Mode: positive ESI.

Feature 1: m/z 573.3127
86.0951,9.31[C5H12N+] 110.0717,12.06[C5H8N3+] 112.0872,16.49[C5H10N3+] 116.0699,6.70 120.0784,7.23 129.1032,15.08[C6H13N2O+] 140.0819,7.99[C6H10N3O+] 155.0820,17.25[C7H11N2O2+] 157.1093,13.23[C6H13N4O+] 169.1070,27.32 197.1051,13.48 201.1233,11.10[C9H17N2O3+] 215.1396,10.22[C10H19N2O3+] 217.0792,6.67 217.1297,18.27[C8H17N4O3+] 218.1347,6.90 226.1169,6.24 227.1016,6.81 229.1176,6.36 229.1551,10.49[C11H21N2O3+] 230.1159,6.99 233.1292,9.31[C13H17N2O2+] 243.1370,9.25 244.1301,16.13 244.1630,6.70[C11H22N3O3+] 245.1270,14.42 279.1320,14.14 341.1805,8.14 376.1848,15.16[C19H26N3O5+] 377.1895,6.63 428.2138,7.60 429.2037,6.84 461.2449,9.22 476.2632,11.30[C22H34N7O5+ loss of C5H7NO] 556.2903,11.85[C27H38N7O6+ loss of NH3] 573.3139,100.00[C27H41N8O6+ precursor].
Call: Likely formula C27H40N8O6 ([M+H]+, ion C27H41N8O6+). Class: Polypeptides. A better scan would help confirm this. Eluted at 182 s.

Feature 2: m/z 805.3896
169.1336,5.51[C9H17N2O+] 195.1137,5.83 203.1218,9.70[C9H19N2OS+] 211.1461,5.41 212.1405,5.28[C10H18N3O2+] 213.1239,5.95 217.0799,7.00 217.1288,7.38[C8H17N4O3+] 226.1176,5.18[C10H16N3O3+] 226.1548,6.29[C11H20N3O2+] 229.1539,14.65 230.1098,5.49 231.1156,12.72 244.1282,12.03 245.1272,10.58 254.1535,5.70 308.1967,5.66 323.1696,11.55 326.2052,12.61 331.1605,16.08 341.1756,5.59 344.1888,5.22 360.1873,6.43 404.1576,5.39 409.2441,8.17 428.2124,100.00 429.2168,17.72 430.2168,6.71 458.2584,6.92 523.2488,7.69 527.2804,26.29 528.2839,6.90 555.3140,37.94 556.3127,8.19 575.2822,12.37 805.3928,13.71[C37H57N8O10S+ precursor].
Call: Tentative composition C37H57N8O10S+. Eluted at 211 s.

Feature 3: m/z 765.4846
86.0951,3.18 147.0762,9.24[C5H11N2O3+] 148.0741,3.23 169.1333,22.36[C9H17N2O+] 170.1372,3.40 183.1499,5.33[C10H19N2O+] 185.1633,5.24 197.1286,5.09[C10H17N2O2+] 211.1432,10.16 213.1582,12.84 217.1316,3.48 229.1532,4.50 230.1146,3.31 244.1286,100.00 245.1318,18.46 263.1388,3.14 310.2106,13.61 326.2040,9.33 326.2441,6.65[C17H32N3O3+] 327.2082,2.98 338.2076,5.24 360.1951,3.76 409.2780,3.08 421.2401,5.11 423.2943,5.47 427.2524,13.49 440.2480,22.73 441.2533,4.68 492.3130,3.55 494.3584,2.80 522.3588,6.83 523.3639,3.30 540.3411,2.99 553.3364,4.28 554.3492,3.78 765.4781,5.15.
Call: Likely formula C37H64N8O9 ([M+H]+, ion C37H65N8O9+). Eluted at 219 s.

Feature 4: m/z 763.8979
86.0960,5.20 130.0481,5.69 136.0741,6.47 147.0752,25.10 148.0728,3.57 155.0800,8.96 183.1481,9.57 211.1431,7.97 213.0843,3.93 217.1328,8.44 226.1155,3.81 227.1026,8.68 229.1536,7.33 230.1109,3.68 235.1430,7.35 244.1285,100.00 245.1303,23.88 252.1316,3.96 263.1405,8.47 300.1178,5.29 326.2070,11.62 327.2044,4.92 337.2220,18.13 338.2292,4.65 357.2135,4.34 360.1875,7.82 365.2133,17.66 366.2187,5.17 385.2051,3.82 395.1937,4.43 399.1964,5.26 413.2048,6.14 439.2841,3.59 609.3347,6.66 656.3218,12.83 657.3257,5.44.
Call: Fragments with one fitting formula: 147.0752 C5H11N2O3+, 86.0960 C5H12N+. Eluted at 242 s.

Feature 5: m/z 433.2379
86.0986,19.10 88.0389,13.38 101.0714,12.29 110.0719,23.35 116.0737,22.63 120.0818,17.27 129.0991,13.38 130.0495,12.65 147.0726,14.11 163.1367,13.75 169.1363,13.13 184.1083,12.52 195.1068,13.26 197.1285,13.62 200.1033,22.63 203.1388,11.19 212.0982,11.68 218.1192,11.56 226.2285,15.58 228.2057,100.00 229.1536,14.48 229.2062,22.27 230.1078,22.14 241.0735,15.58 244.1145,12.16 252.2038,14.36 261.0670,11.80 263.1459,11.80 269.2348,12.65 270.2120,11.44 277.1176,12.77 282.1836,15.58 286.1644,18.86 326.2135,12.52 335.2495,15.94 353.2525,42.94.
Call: Fragments with one fitting formula: 101.0714 C4H9N2O+, 88.0389 C3H6NO2+. Eluted at 254 s.

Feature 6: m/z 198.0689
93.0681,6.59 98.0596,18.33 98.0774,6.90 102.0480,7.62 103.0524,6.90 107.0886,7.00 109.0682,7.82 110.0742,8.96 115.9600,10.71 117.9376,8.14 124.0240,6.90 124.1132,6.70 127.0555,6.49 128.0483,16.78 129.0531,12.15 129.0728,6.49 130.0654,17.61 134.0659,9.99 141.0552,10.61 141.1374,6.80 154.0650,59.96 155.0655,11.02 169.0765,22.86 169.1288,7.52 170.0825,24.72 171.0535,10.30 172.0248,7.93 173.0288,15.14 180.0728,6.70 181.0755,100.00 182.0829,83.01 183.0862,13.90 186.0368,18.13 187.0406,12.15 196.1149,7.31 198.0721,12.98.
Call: Not annotated. Eluted at 256 s.

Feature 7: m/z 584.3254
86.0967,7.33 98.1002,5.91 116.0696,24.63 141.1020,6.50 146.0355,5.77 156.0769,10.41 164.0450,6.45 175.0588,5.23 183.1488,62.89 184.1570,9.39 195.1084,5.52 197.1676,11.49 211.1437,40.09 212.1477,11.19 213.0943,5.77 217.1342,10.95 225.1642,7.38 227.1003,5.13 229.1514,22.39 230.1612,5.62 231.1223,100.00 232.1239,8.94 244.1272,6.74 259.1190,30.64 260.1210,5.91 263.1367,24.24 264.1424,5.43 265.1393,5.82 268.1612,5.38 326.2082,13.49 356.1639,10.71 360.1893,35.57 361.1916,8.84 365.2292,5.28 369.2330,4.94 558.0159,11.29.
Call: Fragments with one fitting formula: 116.0696 C5H10NO2+, 86.0967 C5H12N+. Eluted at 262 s.

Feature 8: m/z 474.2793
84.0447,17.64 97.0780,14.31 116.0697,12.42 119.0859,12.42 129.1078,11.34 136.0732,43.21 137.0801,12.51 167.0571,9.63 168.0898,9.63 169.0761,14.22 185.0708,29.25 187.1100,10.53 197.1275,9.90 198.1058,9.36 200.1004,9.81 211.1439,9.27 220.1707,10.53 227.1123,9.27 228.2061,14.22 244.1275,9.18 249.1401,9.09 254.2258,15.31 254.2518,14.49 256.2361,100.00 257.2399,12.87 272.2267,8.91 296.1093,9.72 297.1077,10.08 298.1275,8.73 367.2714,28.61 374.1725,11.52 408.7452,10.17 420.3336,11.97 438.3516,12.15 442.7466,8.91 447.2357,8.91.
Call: Fragments with one fitting formula: 116.0697 C5H10NO2+, 97.0780 C5H9N2+. Eluted at 263 s.

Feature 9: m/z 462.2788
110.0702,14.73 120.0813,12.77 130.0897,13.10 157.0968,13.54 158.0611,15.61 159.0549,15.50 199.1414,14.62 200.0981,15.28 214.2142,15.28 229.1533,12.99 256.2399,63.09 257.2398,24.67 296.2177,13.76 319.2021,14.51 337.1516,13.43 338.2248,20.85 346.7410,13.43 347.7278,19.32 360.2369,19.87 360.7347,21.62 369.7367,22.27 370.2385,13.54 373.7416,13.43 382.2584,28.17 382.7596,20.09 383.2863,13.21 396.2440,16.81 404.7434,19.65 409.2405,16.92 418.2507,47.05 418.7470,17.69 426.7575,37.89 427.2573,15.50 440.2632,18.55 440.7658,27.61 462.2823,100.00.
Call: Fragments with one fitting formula: 120.0813 C8H10N+. Eluted at 265 s.

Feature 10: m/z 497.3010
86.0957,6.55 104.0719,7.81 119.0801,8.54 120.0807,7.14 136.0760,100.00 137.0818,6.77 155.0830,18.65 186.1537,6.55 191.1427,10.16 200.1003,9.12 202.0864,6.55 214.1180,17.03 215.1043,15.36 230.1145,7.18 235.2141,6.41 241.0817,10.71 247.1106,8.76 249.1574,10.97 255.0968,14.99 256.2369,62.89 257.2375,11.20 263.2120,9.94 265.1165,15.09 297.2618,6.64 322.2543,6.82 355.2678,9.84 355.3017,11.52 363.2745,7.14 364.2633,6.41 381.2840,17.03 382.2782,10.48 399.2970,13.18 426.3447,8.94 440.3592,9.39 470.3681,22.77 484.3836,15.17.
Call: Formula candidates: C29H41N2O5+ (score 0.10, explains 86%). Fragments with one fitting formula: 119.0801 C4H11N2O2+, 104.0719 C4H10NO2+, 86.0957 C5H12N+. Eluted at 265 s.

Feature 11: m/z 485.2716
136.0758,11.08[C8H10NO+] 137.0786,1.94 155.1189,1.33 197.1280,2.94 214.2157,1.28 227.1830,1.53 235.1432,1.58 239.2124,1.61 254.2588,2.69 256.2383,100.00[C14H30N3O+] 257.2411,20.47 258.2432,3.15 263.2121,1.33 265.1177,1.33 280.2388,1.54 297.2643,1.36 363.2729,1.80 369.7299,1.35 381.2852,8.26 382.2863,4.12 383.2889,1.44 383.7295,1.36 392.7318,2.01 405.2474,2.23 440.7486,1.88 441.2441,4.04 441.7445,1.47 449.7530,5.73 450.2541,3.71 452.3583,1.69 470.3692,1.44 476.2669,2.43 476.7668,1.82 480.3516,1.74 483.2221,1.46 485.2728,25.39[C26H37N4O5+ precursor].
Call: Tentative composition C26H37N4O5+. A better scan would help confirm this. Eluted at 268 s.

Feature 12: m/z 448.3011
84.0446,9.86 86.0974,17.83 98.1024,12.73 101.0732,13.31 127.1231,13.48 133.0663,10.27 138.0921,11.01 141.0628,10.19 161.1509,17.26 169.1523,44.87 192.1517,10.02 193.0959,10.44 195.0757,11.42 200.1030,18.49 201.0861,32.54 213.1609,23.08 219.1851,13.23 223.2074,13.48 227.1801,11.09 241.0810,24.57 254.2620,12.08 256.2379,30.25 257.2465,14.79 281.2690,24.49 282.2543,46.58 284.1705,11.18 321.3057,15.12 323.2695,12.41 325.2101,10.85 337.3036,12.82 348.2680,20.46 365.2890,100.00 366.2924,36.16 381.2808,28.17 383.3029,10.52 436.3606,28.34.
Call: Fragments with one fitting formula: 127.1231 C7H15N2+, 86.0974 C5H12N+. Eluted at 303 s.

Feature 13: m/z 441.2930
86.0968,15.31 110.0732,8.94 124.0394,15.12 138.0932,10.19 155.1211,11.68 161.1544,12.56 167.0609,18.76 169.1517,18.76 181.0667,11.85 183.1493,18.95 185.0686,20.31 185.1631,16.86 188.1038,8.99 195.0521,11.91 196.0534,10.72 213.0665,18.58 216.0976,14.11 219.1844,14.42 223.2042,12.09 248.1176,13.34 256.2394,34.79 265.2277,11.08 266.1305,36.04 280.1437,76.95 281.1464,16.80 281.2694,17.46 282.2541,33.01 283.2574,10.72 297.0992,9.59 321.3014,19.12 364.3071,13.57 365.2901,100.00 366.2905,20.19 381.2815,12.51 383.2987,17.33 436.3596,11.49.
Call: Fragments with one fitting formula: 161.1544 C9H21O2+, 138.0932 C8H12NO+, 86.0968 C5H12N+. Eluted at 304 s.

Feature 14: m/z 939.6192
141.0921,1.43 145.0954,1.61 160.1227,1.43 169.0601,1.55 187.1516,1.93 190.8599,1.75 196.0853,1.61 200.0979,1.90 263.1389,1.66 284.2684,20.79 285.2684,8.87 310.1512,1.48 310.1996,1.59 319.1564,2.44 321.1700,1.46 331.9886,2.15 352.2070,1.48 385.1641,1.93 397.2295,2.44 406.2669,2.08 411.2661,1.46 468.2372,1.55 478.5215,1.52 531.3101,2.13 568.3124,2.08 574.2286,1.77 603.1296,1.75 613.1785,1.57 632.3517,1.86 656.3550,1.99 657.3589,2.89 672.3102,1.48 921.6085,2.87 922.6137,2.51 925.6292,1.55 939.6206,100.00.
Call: Losses from the precursor: H2O to 921.6085. Fragments with one fitting formula: 145.0954 C6H13N2O2+. Eluted at 308 s.

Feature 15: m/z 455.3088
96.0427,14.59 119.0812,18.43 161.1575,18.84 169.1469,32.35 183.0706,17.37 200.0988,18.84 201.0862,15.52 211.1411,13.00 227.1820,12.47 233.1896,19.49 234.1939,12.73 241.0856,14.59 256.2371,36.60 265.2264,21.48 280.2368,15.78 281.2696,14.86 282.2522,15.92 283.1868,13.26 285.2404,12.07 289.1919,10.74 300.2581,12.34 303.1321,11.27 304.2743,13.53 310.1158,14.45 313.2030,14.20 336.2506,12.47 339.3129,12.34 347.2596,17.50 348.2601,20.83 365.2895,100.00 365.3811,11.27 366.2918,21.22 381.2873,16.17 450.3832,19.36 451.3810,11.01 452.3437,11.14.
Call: No confident match or formula. Eluted at 313 s.

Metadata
Source given for the study: environmental samples
Instrument: maXis
Preparation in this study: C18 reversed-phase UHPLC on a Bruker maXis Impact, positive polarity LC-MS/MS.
Setting: cave
Material: bacterial isolate
Data set: Cave Bacteria Metabolic Profiling
Repository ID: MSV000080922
